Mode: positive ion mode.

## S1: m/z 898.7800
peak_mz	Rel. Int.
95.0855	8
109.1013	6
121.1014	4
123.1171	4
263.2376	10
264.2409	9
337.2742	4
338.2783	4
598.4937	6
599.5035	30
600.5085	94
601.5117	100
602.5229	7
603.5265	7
Ion formula probably C57H102NO6+. What was isolated is the M+2 isotope of that ion. tR 26.6 min.

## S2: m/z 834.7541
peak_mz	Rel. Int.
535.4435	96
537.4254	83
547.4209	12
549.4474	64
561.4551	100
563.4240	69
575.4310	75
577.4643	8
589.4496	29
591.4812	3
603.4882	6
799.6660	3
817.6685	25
Ion formula probably C52H100NO6+. Much of the strong signal is not assigned to this ion. tR 27.2 min.

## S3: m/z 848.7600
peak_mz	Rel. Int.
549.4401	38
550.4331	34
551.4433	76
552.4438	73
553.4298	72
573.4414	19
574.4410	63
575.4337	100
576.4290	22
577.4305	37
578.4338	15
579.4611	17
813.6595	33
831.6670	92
The ion is C53H100NO6+. What was isolated is the M+2 isotope of that ion. tR 27.3 min.

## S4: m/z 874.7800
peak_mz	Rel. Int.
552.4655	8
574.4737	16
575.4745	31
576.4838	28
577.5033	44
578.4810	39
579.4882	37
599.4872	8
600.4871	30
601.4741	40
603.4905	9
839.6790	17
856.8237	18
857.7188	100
Ion formula probably C55H102NO6+. What was isolated is the M+2 isotope of that ion. tR 27.3 min.

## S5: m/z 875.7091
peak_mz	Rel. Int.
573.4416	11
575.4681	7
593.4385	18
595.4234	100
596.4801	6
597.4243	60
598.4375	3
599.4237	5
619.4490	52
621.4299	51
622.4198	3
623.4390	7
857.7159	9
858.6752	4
The ion is C55H96NaO6+. A better scan would help confirm this. Much of the strong signal is not assigned to this ion. tR 26.7 min.

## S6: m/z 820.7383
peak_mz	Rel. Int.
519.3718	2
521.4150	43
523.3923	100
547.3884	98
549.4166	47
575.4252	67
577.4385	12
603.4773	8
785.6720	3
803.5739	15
The ion is C51H98NO6+. A better scan would help confirm this. Much of the strong signal is not assigned to this ion. tR 27.1 min.

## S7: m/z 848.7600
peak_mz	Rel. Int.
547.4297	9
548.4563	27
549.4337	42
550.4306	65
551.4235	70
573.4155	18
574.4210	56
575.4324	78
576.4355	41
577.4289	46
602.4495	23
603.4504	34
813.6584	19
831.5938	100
The ion is C53H100NO6+. What was isolated is the M+2 isotope of that ion. tR 27.1 min.

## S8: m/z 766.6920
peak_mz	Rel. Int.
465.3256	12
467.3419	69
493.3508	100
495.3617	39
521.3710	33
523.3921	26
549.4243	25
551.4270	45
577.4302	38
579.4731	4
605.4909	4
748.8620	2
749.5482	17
Ion formula probably C47H92NO6+. A better scan would help confirm this. Much of the strong signal is not assigned to this ion. tR 26.6 min.

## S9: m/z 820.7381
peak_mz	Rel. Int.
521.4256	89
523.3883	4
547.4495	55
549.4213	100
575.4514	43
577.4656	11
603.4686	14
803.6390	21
Ion formula probably C51H98NO6+. Much of the strong signal is not assigned to this ion. tR 26.9 min.

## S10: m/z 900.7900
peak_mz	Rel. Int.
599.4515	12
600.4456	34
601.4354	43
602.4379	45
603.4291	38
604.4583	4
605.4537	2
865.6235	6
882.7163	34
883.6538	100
Ion formula probably C57H104NO6+. What was isolated is the M+2 isotope of that ion. tR 27.1 min.

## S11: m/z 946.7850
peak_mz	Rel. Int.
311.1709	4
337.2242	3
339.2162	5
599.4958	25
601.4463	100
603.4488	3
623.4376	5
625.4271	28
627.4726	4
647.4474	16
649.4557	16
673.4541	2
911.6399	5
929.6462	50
C61H104NO6+; most likely C61H100O6 as [M+NH4]+. No structure assigned. tR 26.7 min.

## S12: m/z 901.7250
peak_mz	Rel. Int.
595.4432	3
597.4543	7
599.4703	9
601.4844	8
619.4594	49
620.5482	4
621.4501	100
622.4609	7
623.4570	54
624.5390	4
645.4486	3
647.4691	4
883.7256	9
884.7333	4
The ion is C57H98NaO6+. A better scan would help confirm this. tR 26.8 min.

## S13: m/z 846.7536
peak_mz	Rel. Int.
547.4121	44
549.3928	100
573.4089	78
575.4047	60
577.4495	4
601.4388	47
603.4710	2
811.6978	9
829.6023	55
Ion formula probably C53H100NO6+. Much of the strong signal is not assigned to this ion. tR 27.1 min.

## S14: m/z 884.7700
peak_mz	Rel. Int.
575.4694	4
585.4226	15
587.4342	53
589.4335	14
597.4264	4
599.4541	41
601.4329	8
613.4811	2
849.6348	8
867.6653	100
Ion formula probably C56H102NO6+. Much of the strong signal is not assigned to this ion. tR 26.9 min.

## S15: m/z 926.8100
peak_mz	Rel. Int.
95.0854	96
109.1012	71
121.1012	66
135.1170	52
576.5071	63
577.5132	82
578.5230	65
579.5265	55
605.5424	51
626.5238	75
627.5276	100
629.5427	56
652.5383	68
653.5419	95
Ion formula probably C59H106NO6+. What was isolated is the M+2 isotope of that ion. tR 27.3 min.

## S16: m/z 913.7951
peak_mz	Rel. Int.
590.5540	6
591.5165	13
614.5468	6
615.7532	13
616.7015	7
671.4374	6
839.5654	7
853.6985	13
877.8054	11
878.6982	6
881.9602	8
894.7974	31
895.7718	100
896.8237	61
The ion is C57H105N2O6+. Another ion of the same compound would help confirm this. tR 27.0 min.

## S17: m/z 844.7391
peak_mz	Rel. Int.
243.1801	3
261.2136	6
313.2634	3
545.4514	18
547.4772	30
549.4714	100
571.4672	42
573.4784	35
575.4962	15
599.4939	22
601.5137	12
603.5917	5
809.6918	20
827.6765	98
The ion is C53H98NO6+. tR 26.8 min.

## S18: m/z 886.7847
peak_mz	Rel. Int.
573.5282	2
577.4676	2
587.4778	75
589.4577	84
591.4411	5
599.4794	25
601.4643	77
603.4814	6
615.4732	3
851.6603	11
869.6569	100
Ion formula probably C56H104NO6+. Much of the strong signal is not assigned to this ion. tR 27.3 min.

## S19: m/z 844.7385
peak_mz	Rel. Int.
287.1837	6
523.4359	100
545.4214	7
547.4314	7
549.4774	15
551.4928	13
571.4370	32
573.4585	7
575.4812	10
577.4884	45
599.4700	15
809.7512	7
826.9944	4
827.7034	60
Ion formula probably C53H98NO6+. tR 26.9 min.

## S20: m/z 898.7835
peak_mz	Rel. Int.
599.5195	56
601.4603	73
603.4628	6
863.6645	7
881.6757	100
The ion is C57H104NO6+. A better scan would help confirm this. Much of the strong signal is not assigned to this ion. tR 27.1 min.

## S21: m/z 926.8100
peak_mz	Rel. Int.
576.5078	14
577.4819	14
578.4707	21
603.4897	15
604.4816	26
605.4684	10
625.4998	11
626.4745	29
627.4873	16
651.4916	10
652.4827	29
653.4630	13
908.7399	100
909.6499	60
Ion formula probably C59H106NO6+. What was isolated is the M+2 isotope of that ion. tR 27.3 min.

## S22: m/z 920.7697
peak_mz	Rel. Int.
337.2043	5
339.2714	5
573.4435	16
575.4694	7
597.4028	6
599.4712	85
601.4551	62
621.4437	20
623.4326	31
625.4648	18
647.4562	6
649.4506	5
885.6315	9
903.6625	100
Ion formula probably C59H102NO6+. tR 26.6 min.

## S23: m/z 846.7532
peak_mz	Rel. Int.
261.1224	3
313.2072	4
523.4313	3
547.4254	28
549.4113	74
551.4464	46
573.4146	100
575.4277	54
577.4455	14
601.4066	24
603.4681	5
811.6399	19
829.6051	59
The ion is C53H100NO6+. A better scan would help confirm this. Much of the strong signal is not assigned to this ion. tR 27.2 min.

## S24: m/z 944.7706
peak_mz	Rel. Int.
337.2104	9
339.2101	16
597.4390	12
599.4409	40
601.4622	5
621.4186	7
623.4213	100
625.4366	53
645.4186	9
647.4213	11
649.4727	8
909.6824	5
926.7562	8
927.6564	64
Ion formula probably C61H102NO6+. tR 26.5 min.

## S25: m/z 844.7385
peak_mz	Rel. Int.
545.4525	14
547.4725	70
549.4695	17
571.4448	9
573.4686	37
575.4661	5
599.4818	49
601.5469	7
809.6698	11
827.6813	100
The ion is C53H98NO6+. A better scan would help confirm this. Much of the strong signal is not assigned to this ion. tR 26.6 min.

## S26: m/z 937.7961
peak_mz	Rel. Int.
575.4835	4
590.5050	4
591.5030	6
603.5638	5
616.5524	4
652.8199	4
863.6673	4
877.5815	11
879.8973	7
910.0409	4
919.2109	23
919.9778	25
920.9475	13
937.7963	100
Ion formula probably C59H105N2O6+. Another ion of the same compound would help confirm this. tR 26.9 min.

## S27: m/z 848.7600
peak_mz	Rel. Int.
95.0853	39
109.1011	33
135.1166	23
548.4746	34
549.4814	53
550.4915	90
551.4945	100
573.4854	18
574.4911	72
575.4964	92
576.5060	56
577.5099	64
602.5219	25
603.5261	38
The ion is C53H100NO6+. What was isolated is the M+2 isotope of that ion. tR 27.1 min.

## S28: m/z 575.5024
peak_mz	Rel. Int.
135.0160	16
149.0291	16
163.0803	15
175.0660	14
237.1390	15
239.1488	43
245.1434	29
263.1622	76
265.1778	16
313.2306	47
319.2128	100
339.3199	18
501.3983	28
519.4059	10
The ion is C37H67O4+. A better scan would help confirm this. Much of the strong signal is not assigned to this ion. tR 27.2 min.

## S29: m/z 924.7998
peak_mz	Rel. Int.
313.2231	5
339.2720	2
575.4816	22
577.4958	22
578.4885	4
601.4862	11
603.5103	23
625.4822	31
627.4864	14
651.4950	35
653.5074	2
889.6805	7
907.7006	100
Ion formula probably C59H106NO6+. A better scan would help confirm this. Much of the strong signal is not assigned to this ion. tR 27.3 min.

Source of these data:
MS platform: LTQ Velos ETD
Sample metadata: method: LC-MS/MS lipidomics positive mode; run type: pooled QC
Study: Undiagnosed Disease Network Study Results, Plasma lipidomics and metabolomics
